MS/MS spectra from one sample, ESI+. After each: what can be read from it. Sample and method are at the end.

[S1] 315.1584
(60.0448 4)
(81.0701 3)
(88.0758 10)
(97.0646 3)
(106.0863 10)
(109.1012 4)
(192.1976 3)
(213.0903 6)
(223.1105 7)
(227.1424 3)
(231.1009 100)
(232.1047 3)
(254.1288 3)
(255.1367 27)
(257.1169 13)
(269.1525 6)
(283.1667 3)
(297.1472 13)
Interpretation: Fragments with one fitting formula: 106.0863 C4H12NO2+, 88.0758 C4H10NO+. Eluted at 315 s.

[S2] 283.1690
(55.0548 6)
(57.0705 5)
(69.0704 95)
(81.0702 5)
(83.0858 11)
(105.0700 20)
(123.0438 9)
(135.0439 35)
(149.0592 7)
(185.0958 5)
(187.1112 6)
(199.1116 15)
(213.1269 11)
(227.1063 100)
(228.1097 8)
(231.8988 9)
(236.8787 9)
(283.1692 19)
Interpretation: Fragments with one fitting formula: 105.0700 C8H9+, 83.0858 C6H11+, 69.0704 C5H9+, 57.0705 C4H9+, 55.0548 C4H7+. Eluted at 320 s.

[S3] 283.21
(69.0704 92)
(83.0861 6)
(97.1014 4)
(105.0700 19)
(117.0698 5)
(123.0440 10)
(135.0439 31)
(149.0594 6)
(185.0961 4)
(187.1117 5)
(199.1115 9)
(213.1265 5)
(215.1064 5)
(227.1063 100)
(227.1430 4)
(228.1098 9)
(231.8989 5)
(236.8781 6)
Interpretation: Fragments with one fitting formula: 83.0861 C6H11+, 69.0704 C5H9+. Eluted at 320 s.

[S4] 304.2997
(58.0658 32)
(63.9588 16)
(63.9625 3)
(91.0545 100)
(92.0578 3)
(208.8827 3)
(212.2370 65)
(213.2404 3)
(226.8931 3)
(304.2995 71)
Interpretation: Fragments with one fitting formula: 91.0545 C7H7+, 58.0658 C3H8N+. Eluted at 321 s.

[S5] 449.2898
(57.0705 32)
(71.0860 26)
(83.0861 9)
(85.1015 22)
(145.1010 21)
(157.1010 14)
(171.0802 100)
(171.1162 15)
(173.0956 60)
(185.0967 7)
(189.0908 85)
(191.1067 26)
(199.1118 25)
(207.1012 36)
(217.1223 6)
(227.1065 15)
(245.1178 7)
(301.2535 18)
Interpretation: Fragments with one fitting formula: 157.1010 C12H13+, 145.1010 C11H13+, 85.1015 C6H13+, 71.0860 C5H11+, 57.0705 C4H9+. Eluted at 326 s.

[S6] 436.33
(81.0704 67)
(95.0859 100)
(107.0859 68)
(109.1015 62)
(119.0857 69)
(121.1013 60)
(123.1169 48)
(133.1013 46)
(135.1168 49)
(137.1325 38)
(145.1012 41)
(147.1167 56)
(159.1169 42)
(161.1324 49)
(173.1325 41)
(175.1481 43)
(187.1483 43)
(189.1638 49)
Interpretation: Tentative composition C30H43O2+. The selected precursor is its M+1 isotope peak. Eluted at 327 s.

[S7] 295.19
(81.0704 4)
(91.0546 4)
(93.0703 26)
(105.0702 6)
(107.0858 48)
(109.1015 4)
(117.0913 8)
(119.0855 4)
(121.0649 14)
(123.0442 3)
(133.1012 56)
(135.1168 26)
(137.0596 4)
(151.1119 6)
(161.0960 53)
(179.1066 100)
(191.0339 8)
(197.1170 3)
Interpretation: Fragments with one fitting formula: 135.1168 C10H15+, 133.1012 C10H13+, 121.0649 C8H9O+, 107.0858 C8H11+, 93.0703 C7H9+. Eluted at 328 s.

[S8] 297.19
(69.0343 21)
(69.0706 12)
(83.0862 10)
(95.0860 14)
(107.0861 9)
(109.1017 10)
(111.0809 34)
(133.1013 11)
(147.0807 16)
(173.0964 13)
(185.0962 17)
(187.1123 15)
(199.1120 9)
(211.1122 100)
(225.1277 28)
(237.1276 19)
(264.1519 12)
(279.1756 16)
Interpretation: Fragments with one fitting formula: 133.1013 C10H13+, 111.0809 C7H11O+, 109.1017 C8H13+, 95.0860 C7H11+, 69.0706 C5H9+. Eluted at 331 s.

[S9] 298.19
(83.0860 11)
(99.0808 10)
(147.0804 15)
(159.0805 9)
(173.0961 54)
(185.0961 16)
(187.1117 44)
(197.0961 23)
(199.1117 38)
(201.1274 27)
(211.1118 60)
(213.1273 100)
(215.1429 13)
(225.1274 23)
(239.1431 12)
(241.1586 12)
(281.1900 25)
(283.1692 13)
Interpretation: Fragments with one fitting formula: 99.0808 C6H11O+, 83.0860 C6H11+. Eluted at 332 s.

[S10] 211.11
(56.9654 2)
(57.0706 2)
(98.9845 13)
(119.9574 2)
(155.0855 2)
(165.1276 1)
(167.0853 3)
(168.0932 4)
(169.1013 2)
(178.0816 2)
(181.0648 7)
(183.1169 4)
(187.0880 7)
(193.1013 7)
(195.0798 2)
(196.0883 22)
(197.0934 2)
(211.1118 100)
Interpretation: Fragments with one fitting formula: 169.1013 C13H13+, 155.0855 C12H11+. Eluted at 333 s.

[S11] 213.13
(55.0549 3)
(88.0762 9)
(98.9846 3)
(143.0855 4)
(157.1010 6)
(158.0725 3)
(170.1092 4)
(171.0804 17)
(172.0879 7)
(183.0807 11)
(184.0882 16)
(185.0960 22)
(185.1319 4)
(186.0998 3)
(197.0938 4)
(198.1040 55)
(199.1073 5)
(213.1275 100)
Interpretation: Unassigned. Eluted at 333 s.

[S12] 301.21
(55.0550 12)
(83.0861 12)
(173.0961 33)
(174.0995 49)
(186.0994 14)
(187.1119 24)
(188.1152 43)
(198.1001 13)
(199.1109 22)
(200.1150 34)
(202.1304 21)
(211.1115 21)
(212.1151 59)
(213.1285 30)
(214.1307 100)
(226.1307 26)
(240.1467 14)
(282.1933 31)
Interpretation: Fragments with one fitting formula: 83.0861 C6H11+. Eluted at 334 s.

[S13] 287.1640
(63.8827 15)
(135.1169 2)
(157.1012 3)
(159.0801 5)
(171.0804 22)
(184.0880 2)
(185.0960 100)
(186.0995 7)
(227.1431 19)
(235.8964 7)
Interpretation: No confident match or formula. Eluted at 334 s.

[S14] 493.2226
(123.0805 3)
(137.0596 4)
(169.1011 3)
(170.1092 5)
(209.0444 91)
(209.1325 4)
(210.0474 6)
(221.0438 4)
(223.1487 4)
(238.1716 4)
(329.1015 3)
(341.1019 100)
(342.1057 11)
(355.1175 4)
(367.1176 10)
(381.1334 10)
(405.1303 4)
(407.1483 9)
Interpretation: Not annotated. Eluted at 334 s.

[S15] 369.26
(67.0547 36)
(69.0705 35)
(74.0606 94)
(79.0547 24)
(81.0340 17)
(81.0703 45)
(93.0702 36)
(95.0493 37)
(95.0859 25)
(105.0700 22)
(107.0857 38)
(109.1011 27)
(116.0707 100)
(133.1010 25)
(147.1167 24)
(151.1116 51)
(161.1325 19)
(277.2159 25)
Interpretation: Fragments with one fitting formula: 151.1116 C10H15O+, 116.0707 C5H10NO2+, 107.0857 C8H11+, 81.0703 C6H9+, 74.0606 C3H8NO+. Eluted at 341 s.

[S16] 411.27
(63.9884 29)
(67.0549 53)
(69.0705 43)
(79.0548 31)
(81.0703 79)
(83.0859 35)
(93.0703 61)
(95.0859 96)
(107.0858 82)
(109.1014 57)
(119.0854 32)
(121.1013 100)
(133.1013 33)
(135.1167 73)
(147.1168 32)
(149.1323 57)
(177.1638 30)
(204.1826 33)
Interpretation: Fragments with one fitting formula: 135.1167 C10H15+, 107.0858 C8H11+, 95.0859 C7H11+, 93.0703 C7H9+, 81.0703 C6H9+. Eluted at 348 s.

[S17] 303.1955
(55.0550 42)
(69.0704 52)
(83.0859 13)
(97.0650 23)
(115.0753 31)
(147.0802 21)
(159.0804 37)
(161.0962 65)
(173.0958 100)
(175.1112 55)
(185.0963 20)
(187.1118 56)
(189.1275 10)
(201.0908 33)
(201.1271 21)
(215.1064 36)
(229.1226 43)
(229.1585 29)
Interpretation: Fragments with one fitting formula: 115.0753 C6H11O2+, 97.0650 C6H9O+, 83.0859 C6H11+, 69.0704 C5H9+, 55.0550 C4H7+. Eluted at 353 s.

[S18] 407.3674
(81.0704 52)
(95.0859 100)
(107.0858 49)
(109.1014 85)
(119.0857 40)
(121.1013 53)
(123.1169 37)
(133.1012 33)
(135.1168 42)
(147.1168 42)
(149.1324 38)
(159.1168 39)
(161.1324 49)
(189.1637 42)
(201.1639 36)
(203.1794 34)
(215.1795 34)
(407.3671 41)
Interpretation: Fragments with one fitting formula: 161.1324 C12H17+, 109.1014 C8H13+, 107.0858 C8H11+, 95.0859 C7H11+, 81.0704 C6H9+. Eluted at 357 s.

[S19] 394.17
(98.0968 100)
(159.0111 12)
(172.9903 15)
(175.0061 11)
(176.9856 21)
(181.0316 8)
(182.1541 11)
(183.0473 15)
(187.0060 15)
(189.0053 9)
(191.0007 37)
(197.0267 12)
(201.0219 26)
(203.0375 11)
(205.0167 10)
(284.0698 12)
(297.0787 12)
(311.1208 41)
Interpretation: Fragments with one fitting formula: 98.0968 C6H12N+. Eluted at 363 s.

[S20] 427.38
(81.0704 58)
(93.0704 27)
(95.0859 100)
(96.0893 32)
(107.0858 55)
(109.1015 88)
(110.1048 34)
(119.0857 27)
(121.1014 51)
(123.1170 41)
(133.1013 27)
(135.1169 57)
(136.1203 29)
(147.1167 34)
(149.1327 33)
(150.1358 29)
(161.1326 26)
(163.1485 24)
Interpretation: Fragments with one fitting formula: 135.1169 C10H15+, 109.1015 C8H13+, 107.0858 C8H11+, 95.0859 C7H11+, 81.0704 C6H9+. Eluted at 367 s.

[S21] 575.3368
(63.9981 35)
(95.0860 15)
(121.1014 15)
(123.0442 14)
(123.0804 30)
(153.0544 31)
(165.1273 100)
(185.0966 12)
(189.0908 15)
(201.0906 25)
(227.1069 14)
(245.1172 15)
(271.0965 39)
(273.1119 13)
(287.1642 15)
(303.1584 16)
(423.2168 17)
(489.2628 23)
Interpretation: Fragments with one fitting formula: 165.1273 C11H17O+, 123.0804 C8H11O+, 123.0442 C7H7O2+, 95.0860 C7H11+. Eluted at 369 s.

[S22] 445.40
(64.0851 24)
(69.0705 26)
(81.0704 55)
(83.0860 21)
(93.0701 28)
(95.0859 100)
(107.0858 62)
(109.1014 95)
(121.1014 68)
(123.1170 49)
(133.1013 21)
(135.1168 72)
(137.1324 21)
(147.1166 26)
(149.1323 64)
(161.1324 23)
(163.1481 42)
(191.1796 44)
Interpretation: Fragments with one fitting formula: 149.1323 C11H17+, 135.1168 C10H15+, 109.1014 C8H13+, 107.0858 C8H11+, 95.0859 C7H11+. Eluted at 377 s.

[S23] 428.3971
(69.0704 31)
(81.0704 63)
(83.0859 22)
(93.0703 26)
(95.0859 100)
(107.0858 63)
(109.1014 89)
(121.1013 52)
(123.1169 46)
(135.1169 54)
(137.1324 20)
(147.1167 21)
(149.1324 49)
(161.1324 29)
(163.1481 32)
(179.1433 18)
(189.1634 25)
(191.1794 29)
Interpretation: Fragments with one fitting formula: 135.1169 C10H15+, 109.1014 C8H13+, 107.0858 C8H11+, 95.0859 C7H11+, 81.0704 C6H9+. Eluted at 377 s.

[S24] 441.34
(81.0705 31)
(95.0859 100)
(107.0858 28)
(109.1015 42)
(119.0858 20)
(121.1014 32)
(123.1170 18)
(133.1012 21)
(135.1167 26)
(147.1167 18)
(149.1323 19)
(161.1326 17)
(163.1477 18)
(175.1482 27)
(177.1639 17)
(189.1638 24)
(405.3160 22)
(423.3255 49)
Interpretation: Fragments with one fitting formula: 135.1167 C10H15+, 109.1015 C8H13+, 107.0858 C8H11+, 95.0859 C7H11+, 81.0705 C6H9+. Eluted at 378 s.

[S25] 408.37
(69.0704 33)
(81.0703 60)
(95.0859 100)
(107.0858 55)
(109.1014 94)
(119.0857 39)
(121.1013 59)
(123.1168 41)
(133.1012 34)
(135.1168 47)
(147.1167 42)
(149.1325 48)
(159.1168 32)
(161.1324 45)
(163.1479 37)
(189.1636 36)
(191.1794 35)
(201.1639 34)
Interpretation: Tentative composition C30H47+. The selected precursor is its M+1 isotope peak. Eluted at 379 s.

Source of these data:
Species: Euphorbiaceae
Mass spectrometer: Q-Exactive Plus
Preparation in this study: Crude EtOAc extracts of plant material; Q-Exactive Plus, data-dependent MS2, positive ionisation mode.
Setting: New Caledonia
Extract: ethyl acetate
Method: Q-Exactive Plus, ddMS2, positive mode
Material: plant crude extract
Project: New Caledonian Euphorbiaceae part1
Keywords: euphorbiaceae, new-caledonia
Repository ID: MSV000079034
